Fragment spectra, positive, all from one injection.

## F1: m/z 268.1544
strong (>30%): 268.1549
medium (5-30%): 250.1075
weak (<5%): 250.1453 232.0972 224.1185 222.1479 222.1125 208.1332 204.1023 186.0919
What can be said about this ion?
The ion is C14H22NO4+. Observed at 2.0 min.

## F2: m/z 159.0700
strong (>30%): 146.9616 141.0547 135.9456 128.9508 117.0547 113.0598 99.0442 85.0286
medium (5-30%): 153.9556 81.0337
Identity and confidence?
Reads as inorganic or metal-containing ion. A better scan would help confirm this. Observed at 2.0 min.

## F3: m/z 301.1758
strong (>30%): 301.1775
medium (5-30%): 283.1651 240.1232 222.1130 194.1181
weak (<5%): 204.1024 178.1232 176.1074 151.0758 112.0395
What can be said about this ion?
The ion is C14H25N2O5+. A better scan would help confirm this. Observed at 2.0 min.
Peaks:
- 112.0395 C5H6NO2+ (C9H19NO3 lost)
- 151.0758 C9H11O2+ (C5H14N2O3 lost)
- 176.1074 C11H14NO+ (C3H11NO4 lost)
- 178.1232 C11H16NO+ (C3H9NO4 lost)
- 194.1181 C11H16NO2+ (C3H9NO3 lost)
- 204.1024 C12H14NO2+ (C2H11NO3 lost)
- 222.1130 C12H16NO3+ (C2H9NO2 lost)
- 240.1232 C12H18NO4+ (C2H7NO lost)
- 283.1651 C14H23N2O4+ (H2O lost)
- 301.1775 C14H25N2O5+ precursor

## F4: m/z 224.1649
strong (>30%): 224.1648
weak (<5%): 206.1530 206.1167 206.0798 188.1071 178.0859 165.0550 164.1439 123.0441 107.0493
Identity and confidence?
Best ion formula, uncertain: C13H22NO2+. Observed at 2.0 min.

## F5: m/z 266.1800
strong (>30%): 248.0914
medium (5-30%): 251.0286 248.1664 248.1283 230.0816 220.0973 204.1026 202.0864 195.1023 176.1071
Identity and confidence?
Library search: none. No formula scored well. Observed at 2.0 min.

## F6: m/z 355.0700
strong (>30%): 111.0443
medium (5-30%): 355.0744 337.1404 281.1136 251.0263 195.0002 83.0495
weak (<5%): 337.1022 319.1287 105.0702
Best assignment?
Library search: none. No formula scored well. By mass alone: 111.0443 C6H7O2+, 83.0495 C5H7O+. Observed at 2.1 min.

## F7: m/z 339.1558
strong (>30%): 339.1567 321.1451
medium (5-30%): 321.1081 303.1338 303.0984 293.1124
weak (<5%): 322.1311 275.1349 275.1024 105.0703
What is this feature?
Best ion formula, uncertain: C16H23N2O6+. Observed at 2.1 min.
Peaks:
- 105.0703 C8H9+
- 275.1024 C14H15N2O4+ (C2H8O2 lost)
- 303.1338 C16H19N2O4+ (2 H2O lost)
- 321.1451 C16H21N2O5+ (H2O lost)
- 339.1567 C16H23N2O6+ precursor

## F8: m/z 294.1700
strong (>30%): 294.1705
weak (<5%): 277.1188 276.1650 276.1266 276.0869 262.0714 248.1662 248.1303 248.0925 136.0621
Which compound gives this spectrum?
The ion is C16H24NO4+. A better scan would help confirm this. Observed at 2.1 min.

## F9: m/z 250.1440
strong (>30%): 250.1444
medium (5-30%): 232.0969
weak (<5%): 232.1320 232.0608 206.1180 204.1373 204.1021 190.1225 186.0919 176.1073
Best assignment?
Best ion formula, uncertain: C14H20NO3+. A better scan would help confirm this. Observed at 2.1 min.

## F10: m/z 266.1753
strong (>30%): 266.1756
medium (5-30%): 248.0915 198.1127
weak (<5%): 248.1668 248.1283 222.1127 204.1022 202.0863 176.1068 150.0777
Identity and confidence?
The ion is C15H24NO3+. A better scan would help confirm this. Observed at 2.1 min.

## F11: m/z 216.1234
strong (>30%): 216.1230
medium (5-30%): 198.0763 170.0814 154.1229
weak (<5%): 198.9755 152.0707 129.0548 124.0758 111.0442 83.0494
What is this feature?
Likely formula C10H17NO4 ([M+H]+, ion C10H18NO4+). Observed at 2.2 min.
Peaks:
- 83.0494 C5H7O+ (C5H11NO3 lost)
- 111.0442 C6H7O2+ (C4H11NO2 lost)
- 124.0758 C7H10NO+ (C3H8O3 lost)
- 129.0548 C6H9O3+ (C4H9NO lost)
- 152.0707 C8H10NO2+ (C2H8O2 lost)
- 154.1229 C9H16NO+ (CH2O3 lost)
- 170.0814 C8H12NO3+ (C2H6O lost)
- 216.1230 C10H18NO4+ precursor

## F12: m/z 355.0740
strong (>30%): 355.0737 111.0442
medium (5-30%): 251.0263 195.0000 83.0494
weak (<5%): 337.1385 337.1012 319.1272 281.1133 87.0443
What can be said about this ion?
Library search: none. Formula candidates: C19H16O5P+ (score 0.34, explains 56%). By mass alone: 111.0442 C6H7O2+, 83.0494 C5H7O+. Observed at 2.2 min.

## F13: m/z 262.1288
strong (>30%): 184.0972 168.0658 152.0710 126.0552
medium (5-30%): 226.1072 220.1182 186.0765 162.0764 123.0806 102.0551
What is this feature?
Likely formula C11H19NO6 ([M+H]+, ion C11H20NO6+). Observed at 2.2 min.
Peaks:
- 102.0551 C4H8NO2+ (C7H12O4 lost)
- 123.0806 C8H11O+ (C3H9NO5 lost)
- 126.0552 C6H8NO2+ (C5H12O4 lost)
- 152.0710 C8H10NO2+ (C3H10O4 lost)
- 162.0764 C6H12NO4+ (C5H8O2 lost)
- 168.0658 C8H10NO3+ (C3H10O3 lost)
- 184.0972 C9H14NO3+ (C2H6O3 lost)
- 186.0765 C8H12NO4+ (C3H8O2 lost)
- 220.1182 C9H18NO5+ (C2H2O lost)
- 226.1072 C11H16NO4+ (2 H2O lost)

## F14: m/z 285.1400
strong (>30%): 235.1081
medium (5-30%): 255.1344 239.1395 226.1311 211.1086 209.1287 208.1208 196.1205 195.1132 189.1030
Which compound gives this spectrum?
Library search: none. No formula scored well. Observed at 2.2 min.

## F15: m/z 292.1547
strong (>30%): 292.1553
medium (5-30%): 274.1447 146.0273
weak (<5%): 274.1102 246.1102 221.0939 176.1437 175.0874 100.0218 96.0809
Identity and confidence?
Best ion formula, uncertain: C16H22NO4+. Observed at 2.2 min.

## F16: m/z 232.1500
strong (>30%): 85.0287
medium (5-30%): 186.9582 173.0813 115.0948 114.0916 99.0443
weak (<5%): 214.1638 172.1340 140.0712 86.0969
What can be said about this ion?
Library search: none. No formula scored well. By mass alone: 114.0916 C6H12NO+. Observed at 2.2 min.

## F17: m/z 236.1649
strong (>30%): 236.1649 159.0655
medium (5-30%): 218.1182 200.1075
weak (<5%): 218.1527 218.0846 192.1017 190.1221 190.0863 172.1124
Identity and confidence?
Best ion formula, uncertain: C14H22NO2+. A better scan would help confirm this. Observed at 2.2 min.

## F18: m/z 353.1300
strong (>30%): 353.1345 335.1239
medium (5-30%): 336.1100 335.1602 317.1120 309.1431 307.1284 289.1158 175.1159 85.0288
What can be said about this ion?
Reads as metal adduct ion. Observed at 2.2 min.

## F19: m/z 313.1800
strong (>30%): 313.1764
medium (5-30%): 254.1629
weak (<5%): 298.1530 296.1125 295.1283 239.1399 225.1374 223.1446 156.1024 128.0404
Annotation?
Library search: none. No formula scored well. Observed at 2.2 min.

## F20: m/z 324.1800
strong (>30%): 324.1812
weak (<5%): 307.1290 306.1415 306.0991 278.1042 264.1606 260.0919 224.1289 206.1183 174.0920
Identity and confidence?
Best ion formula, uncertain: C17H26NO5+. A better scan would help confirm this. Observed at 2.3 min.

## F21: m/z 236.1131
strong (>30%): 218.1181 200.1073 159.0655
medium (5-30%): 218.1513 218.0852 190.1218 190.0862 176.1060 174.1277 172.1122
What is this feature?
The ion is C9H18NO6+. A better scan would help confirm this. Observed at 2.3 min.

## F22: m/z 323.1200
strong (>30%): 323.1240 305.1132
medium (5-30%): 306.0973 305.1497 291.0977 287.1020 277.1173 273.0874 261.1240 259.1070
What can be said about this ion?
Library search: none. No formula scored well. Observed at 2.3 min.

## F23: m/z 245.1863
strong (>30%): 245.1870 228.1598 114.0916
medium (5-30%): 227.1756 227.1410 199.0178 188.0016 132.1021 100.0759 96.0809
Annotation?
[M+H]+ of C12H24N2O3, probably N-(6-aminohexanoyl)-6-aminohexanoic acid, NCCCCCC(=O)NCCCCCC(=O)O. Class: Fatty Acyls. Observed at 2.3 min.
Peaks:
- 96.0809 C6H10N+ (C6H15NO3 lost)
- 100.0759 C5H10NO+ (C7H15NO2 lost)
- 114.0916 C6H12NO+ (C6H13NO2 lost)
- 132.1021 C6H14NO2+ (C6H11NO lost)
- 227.1756 C12H23N2O2+ (H2O lost)
- 228.1598 C12H22NO3+ (NH3 lost)
- 245.1870 C12H25N2O3+ precursor
Chance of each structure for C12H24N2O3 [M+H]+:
- N-(6-aminohexanoyl)-6-aminohexanoic acid, NCCCCCC(=O)NCCCCCC(=O)O 0.72
- something else 0.28

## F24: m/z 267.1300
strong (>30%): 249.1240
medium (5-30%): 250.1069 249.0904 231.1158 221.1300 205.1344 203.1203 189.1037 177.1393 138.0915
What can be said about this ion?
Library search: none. No formula scored well. By mass alone: 138.0915 C8H12NO+. Observed at 2.3 min.

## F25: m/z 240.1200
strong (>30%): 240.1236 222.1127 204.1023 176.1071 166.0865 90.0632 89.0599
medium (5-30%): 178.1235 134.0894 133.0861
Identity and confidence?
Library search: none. No formula scored well. By mass alone: 166.0865 C9H12NO2+, 133.0861 C6H13O3+, 89.0599 C4H9O2+. Commonly read as 133.0861 (polyethylene glycol unit), 89.0599 (polyethylene glycol unit), though other structures fit. Observed at 2.3 min.

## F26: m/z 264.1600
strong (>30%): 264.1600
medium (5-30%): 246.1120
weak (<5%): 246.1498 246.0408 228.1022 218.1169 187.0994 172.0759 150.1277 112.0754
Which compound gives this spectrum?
Best ion formula, uncertain: C15H22NO3+. Observed at 2.3 min.

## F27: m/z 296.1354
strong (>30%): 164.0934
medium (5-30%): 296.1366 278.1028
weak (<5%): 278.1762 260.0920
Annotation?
Tentatively n6-ethyladenosine, CCNc1ncnc2c1ncn2C1OC(CO)C(O)C1O or a related isomer (C12H17N5O4, [M+H]+). Class: Purine nucleosides. Observed at 2.4 min.
Peaks:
- 164.0934 C7H10N5+ (C5H8O4 lost)
- 296.1366 C12H18N5O4+ precursor
Chance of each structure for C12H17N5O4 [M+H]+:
- N6,N6-Dimethyladenosine, CN(C)c1ncnc2c1ncn2C1OC(CO)C(O)C1O 0.11
- n6-ethyladenosine, CCNc1ncnc2c1ncn2C1OC(CO)C(O)C1O 0.07
- something else 0.82

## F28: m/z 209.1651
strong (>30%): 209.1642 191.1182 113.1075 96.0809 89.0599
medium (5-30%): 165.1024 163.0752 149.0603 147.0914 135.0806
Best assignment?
Best ion formula, uncertain: C12H21N2O+. A better scan would help confirm this. Observed at 2.5 min.
Peaks:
- 96.0809 C6H10N+ (C6H11NO lost)
- 113.1075 C6H13N2+ (C6H8O lost)
- 135.0806 C9H11O+ (C3H10N2 lost)
- 147.0914 C9H11N2+ (C3H10O lost)
- 165.1024 C9H13N2O+ (C3H8 lost)
- 209.1642 C12H21N2O+ precursor

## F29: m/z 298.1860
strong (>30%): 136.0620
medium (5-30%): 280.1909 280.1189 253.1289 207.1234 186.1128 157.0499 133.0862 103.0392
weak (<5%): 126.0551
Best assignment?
The ion is C12H28NO7+. A better scan would help confirm this. Some main peaks are unassigned, so the spectrum may be mixed. Observed at 2.5 min.

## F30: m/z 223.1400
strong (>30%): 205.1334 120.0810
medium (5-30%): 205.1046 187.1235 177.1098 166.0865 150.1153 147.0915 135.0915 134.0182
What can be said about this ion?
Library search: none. No formula scored well. Observed at 2.5 min.

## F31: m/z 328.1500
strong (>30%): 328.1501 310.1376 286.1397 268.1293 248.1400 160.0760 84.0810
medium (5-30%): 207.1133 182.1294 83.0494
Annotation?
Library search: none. No formula scored well. Neutral losses: C2H2O to 286.1397, C2H4O2 to 268.1293. By mass alone: 84.0810 C5H10N+, 83.0494 C5H7O+. Commonly read as 84.0810 (lysine or pipecolate immonium), though other structures fit. Observed at 2.5 min.

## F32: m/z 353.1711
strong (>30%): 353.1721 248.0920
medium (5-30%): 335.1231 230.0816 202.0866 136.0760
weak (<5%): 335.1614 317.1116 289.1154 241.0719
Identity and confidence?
Best ion formula, uncertain: C17H25N2O6+. This spectrum alone may not be enough to confirm it. Observed at 2.5 min.
Peaks:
- 136.0760 C8H10NO+
- 202.0866 C12H12NO2+ (C5H13NO4 lost)
- 241.0719 C11H13O6+ (C6H12N2 lost)
- 248.0920 C13H14NO4+ (C4H11NO2 lost)
- 335.1614 C17H23N2O5+ (H2O lost)
- 353.1721 C17H25N2O6+ precursor

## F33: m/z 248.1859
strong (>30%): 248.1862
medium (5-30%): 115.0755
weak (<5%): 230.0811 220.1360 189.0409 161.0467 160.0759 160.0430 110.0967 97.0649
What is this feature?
Best ion formula, uncertain: C12H26NO4+. Observed at 2.5 min.

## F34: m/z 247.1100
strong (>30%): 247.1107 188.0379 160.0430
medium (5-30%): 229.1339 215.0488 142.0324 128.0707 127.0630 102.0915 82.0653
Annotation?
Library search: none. No formula scored well. By mass alone: 128.0707 C6H10NO2+, 102.0915 C5H12NO+, 82.0653 C5H8N+. Observed at 2.5 min.

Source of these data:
Source given for the study: environmental samples
Mass spectrometer: Q Exactive
Preparation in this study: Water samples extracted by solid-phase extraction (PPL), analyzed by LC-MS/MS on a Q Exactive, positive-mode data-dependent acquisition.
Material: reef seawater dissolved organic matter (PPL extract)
Setting: coral reef, Moorea
Extract: solid-phase extraction (PPL)
Project: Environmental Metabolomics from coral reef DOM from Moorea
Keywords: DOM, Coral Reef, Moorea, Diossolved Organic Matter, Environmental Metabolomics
